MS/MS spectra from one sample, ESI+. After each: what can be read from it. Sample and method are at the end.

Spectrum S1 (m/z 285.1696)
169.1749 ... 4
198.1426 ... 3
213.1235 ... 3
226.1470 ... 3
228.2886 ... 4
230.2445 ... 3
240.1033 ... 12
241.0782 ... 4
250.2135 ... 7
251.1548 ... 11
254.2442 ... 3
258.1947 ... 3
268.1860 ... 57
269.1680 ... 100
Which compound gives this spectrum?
Ion formula C15H25O5+; adduct and structure open. This scan alone may not settle the call. Much of the strong signal is not assigned to this ion. Retention 5.2 min.

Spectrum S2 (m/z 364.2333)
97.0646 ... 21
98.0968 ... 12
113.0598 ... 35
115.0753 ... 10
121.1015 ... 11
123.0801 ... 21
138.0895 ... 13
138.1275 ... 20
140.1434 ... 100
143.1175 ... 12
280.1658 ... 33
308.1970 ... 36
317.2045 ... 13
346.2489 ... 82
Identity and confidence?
Small ions: 140.1434 C9H18N+, 138.1275 C9H16N+, 121.1015 C9H13+, 115.0753 C6H11O2+, 113.0598 C6H9O2+, 98.0968 C6H12N+. No confident formula. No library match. Retention 5.4 min.

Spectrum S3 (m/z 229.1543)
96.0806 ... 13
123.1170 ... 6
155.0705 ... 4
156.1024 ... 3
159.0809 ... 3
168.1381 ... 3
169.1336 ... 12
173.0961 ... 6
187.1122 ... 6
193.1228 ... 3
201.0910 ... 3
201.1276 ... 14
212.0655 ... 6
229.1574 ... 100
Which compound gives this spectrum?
Likely formula C11H20N2O3 ([M+H]+, ion C11H21N2O3+). This scan alone may not settle the call. Confidence 0.81. Retention 5.5 min.
Assigned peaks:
  96.0806 C6H10N+
  123.1170 C9H15+
  155.0705 C8H11O3+
  156.1024 C8H14NO2+
  168.1381 C10H18NO+
  169.1336 C9H17N2O+
  229.1574 C11H21N2O3+ (precursor)

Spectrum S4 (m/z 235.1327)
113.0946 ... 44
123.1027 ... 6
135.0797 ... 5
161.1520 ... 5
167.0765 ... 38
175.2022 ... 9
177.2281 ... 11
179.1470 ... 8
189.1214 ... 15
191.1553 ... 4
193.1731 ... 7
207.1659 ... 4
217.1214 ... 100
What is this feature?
Likely formula C14H18O3 ([M+H]+, ion C14H19O3+). Retention 5.5 min.

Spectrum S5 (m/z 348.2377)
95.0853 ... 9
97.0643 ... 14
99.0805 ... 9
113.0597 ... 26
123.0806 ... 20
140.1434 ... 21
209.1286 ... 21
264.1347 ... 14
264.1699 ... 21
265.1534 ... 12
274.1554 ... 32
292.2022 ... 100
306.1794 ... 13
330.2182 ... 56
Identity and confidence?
Small ions: 140.1434 C9H18N+, 123.0806 C8H11O+, 113.0597 C6H9O2+, 99.0805 C6H11O+, 95.0853 C7H11+. No confident formula. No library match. Retention 5.5 min.

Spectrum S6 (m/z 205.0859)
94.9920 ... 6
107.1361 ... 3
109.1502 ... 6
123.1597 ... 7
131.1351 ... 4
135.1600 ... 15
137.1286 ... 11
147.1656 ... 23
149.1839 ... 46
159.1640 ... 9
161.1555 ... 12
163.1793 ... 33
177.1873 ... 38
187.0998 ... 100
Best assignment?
Ion formula C12H13O3+; adduct and structure open. This scan alone may not settle the call. Much of the strong signal is not assigned to this ion. Retention 5.6 min.

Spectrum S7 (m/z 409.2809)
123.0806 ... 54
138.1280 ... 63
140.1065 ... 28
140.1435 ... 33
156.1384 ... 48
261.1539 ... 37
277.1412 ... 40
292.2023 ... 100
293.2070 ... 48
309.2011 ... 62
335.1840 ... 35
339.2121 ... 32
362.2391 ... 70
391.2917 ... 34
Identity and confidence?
Ion formula probably C21H37N4O4+. This ion alone may not settle the call. Confidence 0.87. Retention 5.7 min.
Assigned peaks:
  123.0806 C8H11O+
  138.1280 C9H16N+
  140.1065 C8H14NO+
  140.1435 C9H18N+
  156.1384 C9H18NO+
  277.1412 C14H19N3O3+•
  292.2023 C16H26N3O2+
  335.1840 C17H25N3O4+•

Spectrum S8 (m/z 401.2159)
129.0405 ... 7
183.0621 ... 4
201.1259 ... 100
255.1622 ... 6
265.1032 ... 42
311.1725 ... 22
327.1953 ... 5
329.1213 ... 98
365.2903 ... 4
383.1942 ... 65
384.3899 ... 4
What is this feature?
Ion formula C20H33O8+; adduct and structure open. This scan alone may not settle the call. Retention 5.8 min.

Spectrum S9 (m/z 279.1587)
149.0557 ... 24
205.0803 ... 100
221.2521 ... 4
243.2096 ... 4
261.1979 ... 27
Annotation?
Ion formula probably C16H23O4+. This scan alone may not settle the call. Much of the strong signal is not assigned to this ion. Retention 5.8 min.

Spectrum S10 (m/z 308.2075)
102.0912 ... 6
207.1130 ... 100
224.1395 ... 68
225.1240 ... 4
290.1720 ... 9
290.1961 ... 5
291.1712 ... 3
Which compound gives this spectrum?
Small ions: 102.0912 C5H12NO+. No confident formula. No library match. Retention 5.9 min.

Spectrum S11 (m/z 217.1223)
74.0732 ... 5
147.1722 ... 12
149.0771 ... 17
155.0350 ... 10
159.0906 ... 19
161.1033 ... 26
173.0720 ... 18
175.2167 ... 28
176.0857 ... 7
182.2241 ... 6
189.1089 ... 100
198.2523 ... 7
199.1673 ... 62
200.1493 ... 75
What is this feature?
Ion formula C14H17O2+; adduct and structure open. This scan alone may not settle the call. Much of the strong signal is not assigned to this ion. Retention 5.9 min.

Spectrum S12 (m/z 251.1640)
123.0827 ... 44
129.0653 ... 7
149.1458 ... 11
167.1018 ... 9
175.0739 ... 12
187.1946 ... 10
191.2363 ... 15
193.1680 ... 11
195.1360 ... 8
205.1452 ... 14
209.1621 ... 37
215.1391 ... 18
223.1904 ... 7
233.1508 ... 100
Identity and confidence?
Ion formula probably C15H23O3+. This scan alone may not settle the call. Much of the strong signal is not assigned to this ion. Retention 6.0 min.

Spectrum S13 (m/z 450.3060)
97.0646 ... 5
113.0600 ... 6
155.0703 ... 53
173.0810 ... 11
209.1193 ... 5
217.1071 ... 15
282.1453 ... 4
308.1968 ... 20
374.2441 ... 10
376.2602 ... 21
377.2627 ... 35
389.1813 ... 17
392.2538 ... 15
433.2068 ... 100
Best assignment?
Small ions: 155.0703 C8H11O3+, 113.0600 C6H9O2+. No confident formula. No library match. Retention 6.0 min.

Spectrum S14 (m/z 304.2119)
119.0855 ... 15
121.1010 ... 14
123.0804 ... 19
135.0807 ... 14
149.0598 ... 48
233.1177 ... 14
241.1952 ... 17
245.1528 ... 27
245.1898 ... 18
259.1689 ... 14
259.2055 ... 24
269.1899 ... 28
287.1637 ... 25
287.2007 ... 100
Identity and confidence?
No confident formula. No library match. Retention 6.0 min.

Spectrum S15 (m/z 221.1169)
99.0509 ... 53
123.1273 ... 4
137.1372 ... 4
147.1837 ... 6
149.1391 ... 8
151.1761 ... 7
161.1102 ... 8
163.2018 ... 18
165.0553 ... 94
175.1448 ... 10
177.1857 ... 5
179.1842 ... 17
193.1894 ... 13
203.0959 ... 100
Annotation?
Ion formula probably C13H17O3+. Much of the strong signal is not assigned to this ion. Retention 6.0 min.

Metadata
Source: Homo sapiens
MS platform: LTQ Orbitrap Velos
Preparation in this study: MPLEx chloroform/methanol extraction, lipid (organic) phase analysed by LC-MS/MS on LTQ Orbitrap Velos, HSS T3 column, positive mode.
Time: 36 h
Material: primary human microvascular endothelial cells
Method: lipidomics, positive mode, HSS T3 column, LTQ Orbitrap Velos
Treatment: icMERS-CoV infection
Extract: MPLEx chloroform phase (lipids)
Dataset: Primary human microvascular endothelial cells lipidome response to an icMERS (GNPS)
